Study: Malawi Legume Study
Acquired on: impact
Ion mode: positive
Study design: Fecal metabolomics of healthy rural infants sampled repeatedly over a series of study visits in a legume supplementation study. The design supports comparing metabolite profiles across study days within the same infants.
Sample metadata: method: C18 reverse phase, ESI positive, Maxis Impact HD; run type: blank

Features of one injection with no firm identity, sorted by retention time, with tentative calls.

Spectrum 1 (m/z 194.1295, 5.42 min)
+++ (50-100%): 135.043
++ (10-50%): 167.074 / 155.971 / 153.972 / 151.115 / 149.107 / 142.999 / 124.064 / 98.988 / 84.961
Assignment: Precursor loses CH3NO to 149.107.

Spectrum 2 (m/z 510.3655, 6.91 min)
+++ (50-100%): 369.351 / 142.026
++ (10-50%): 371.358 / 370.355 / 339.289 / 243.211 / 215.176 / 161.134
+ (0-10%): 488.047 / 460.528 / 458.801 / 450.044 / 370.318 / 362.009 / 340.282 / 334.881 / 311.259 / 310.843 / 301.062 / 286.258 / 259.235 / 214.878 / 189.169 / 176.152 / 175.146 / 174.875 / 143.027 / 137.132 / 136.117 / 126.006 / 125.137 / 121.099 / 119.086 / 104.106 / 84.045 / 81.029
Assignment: Unassigned.

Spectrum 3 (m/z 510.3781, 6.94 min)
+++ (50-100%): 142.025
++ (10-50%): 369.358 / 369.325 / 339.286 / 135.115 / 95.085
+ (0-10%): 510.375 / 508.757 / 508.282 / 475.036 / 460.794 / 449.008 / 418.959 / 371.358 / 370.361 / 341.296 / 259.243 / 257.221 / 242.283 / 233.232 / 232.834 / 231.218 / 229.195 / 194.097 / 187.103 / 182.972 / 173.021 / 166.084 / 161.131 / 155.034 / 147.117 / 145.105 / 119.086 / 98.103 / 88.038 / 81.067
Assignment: Precursor loses C2H8NO4P to 369.358.

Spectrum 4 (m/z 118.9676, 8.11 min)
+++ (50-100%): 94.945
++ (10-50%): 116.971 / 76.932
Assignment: Likely inorganic or metal-containing ion.

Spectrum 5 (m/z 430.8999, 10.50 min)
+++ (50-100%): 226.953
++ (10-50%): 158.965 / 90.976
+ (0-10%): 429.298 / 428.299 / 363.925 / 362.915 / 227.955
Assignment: Likely inorganic or metal-containing ion.
